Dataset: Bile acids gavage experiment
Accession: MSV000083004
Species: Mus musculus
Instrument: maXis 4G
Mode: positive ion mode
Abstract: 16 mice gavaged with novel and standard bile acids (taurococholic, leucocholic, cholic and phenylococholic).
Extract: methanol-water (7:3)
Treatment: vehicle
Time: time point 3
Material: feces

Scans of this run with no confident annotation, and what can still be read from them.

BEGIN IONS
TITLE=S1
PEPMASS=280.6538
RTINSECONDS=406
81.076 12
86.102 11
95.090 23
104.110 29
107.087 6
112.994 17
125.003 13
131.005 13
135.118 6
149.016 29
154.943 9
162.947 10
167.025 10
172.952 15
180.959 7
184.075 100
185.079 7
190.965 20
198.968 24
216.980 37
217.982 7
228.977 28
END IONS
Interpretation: Likely inorganic or metal-containing ion. This scan alone may not settle the call.

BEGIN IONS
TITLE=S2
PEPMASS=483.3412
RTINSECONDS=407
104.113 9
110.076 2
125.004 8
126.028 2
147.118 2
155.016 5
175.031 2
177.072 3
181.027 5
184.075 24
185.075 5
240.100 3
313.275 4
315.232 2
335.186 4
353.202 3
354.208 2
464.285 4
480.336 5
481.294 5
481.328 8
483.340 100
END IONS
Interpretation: Small ions: 147.118 C11H15+.

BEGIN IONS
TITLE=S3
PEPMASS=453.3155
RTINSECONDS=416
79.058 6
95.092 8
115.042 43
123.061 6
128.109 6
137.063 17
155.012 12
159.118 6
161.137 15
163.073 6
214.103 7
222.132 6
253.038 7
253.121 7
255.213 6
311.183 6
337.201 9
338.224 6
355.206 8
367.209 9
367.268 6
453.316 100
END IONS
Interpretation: Tentative composition C24H46NaO6+. This scan alone may not settle the call.

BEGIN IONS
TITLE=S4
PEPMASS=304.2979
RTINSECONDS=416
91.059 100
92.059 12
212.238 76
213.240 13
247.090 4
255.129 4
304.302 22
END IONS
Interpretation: The ion is C21H38N+. This scan alone may not settle the call. Some main peaks are unassigned, so the spectrum may be mixed.

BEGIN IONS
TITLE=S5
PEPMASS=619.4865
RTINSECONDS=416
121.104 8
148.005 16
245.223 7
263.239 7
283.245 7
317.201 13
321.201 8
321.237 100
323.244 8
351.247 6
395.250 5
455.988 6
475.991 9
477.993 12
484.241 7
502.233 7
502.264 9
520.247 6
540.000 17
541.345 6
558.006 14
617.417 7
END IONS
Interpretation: Tentative composition C36H68NaO6+. This scan alone may not settle the call.

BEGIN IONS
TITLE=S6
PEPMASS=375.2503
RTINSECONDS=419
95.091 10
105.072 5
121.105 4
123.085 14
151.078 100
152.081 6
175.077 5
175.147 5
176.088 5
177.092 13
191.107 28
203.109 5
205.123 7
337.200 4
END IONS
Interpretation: Tentative composition C23H35O4+. This scan alone may not settle the call. Some main peaks are unassigned, so the spectrum may be mixed.

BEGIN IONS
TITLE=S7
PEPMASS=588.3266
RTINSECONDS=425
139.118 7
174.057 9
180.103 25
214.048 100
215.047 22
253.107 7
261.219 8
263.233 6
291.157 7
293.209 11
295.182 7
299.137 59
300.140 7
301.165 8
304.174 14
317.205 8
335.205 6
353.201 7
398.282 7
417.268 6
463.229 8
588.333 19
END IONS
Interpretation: Likely formula C34H47NO6 ([M+Na]+, ion C34H47NNaO6+). This ion alone may not settle the call.
Assigned peaks: 180.103 C10H14NO2+ | 214.048 C10H9NNaO3+ | 215.047 C14H8NaO+ | 261.219 C16H30NaO+ | 293.209 C16H30NaO3+ | 299.137 C14H21NO6+• | 588.333 C34H47NNaO6+ (precursor)

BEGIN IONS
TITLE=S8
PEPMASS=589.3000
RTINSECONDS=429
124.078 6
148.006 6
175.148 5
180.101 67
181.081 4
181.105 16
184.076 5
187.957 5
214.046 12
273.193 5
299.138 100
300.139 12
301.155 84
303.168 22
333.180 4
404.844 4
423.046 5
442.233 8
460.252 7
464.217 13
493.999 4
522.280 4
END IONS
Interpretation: [M+H]+ of C33H40N4O6; a weak lead is C=CC1=C(C)C(Cc2[nH]c(Cc3[nH]c(C=C4NC(=O)C(C)=C4CC)c(C)c3CCC(=O)O)c(CCC(=O)O)c2C)NC1=O or something close to it. Likely class: Tetrapyrroles and derivatives.
Assigned peaks: 175.148 C13H19+ | 181.081 C5H13N2O5+ | 184.076 C12H10NO+ | 214.046 C7H8N3O5+ | 273.193 C12H25N4O3+ | 299.138 C17H19N2O3+ | 301.155 C17H21N2O3+ | 303.168 C12H23N4O5+ | 333.180 C18H25N2O4+ | 442.233 C24H32N3O5+ | 464.217 C26H30N3O5+
